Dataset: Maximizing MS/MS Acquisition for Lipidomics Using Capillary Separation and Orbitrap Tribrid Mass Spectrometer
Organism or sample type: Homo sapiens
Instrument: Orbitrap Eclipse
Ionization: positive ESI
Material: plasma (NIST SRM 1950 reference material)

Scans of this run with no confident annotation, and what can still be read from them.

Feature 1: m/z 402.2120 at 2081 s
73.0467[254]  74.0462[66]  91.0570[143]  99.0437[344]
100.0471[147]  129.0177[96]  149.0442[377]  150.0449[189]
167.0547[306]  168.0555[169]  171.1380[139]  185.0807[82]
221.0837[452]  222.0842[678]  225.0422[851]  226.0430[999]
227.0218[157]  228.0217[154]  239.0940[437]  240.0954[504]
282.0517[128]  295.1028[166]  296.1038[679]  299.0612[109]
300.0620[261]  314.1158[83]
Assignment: Likely siloxane background ion. This scan alone may not settle the call. Estimated probability 0.93.

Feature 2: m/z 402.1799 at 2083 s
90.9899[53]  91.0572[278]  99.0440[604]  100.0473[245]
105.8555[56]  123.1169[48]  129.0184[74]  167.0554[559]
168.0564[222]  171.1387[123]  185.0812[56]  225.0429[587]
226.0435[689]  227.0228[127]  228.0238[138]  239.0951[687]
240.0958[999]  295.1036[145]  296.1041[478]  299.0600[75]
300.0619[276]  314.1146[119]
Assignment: Fragments with one fitting formula: 129.0184 C5H5O4+, 99.0440 C5H7O2+. Formula: undetermined. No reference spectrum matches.

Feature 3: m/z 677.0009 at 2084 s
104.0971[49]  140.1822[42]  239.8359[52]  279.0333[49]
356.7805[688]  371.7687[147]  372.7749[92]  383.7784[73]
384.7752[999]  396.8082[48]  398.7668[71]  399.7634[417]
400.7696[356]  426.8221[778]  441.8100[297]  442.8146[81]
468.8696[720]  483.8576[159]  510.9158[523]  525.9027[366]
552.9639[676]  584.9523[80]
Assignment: Likely inorganic or metal-containing ion. Estimated probability 0.80.

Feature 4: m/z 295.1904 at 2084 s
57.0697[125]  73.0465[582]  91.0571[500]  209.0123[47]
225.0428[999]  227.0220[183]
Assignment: Likely siloxane background ion. Estimated probability 0.95.

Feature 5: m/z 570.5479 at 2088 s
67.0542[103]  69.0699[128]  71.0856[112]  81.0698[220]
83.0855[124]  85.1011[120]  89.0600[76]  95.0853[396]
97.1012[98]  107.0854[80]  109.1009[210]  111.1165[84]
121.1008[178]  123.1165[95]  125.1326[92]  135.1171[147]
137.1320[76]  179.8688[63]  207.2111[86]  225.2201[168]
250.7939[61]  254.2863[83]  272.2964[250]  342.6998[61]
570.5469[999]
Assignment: Fragments with one fitting formula: 137.1320 C10H17+, 125.1326 C9H17+, 123.1165 C9H15+, 121.1008 C9H13+, 111.1165 C8H15+, 109.1009 C8H13+, 107.0854 C8H11+, 97.1012 C7H13+, 95.0853 C7H11+, 89.0600 C4H9O2+, 85.1011 C6H13+, 83.0855 C6H11+, 81.0698 C6H9+, 71.0856 C5H11+, 69.0699 C5H9+, 67.0542 C5H7+. Possible markers: 89.0600 (polyethylene glycol unit). Formula: undetermined. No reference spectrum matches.

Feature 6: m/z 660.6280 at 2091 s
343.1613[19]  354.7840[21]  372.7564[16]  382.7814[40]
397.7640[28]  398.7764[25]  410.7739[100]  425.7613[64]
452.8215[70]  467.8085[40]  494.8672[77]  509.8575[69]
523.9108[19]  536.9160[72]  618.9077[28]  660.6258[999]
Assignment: Composition C41H83NNaO3+; not identified further. Another ion of the same compound would help confirm this.

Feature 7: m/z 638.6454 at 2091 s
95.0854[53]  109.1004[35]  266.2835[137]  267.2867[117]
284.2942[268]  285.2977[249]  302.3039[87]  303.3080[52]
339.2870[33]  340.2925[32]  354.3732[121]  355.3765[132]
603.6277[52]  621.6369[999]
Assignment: Composition C41H84NO3+; not identified further.

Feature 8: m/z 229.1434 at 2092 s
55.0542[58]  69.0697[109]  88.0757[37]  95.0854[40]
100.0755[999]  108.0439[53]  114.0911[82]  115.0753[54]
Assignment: Best ion formula, uncertain: C12H21O4+. Another ion of the same compound would help confirm this. Some main peaks are unassigned, so the spectrum may be mixed.
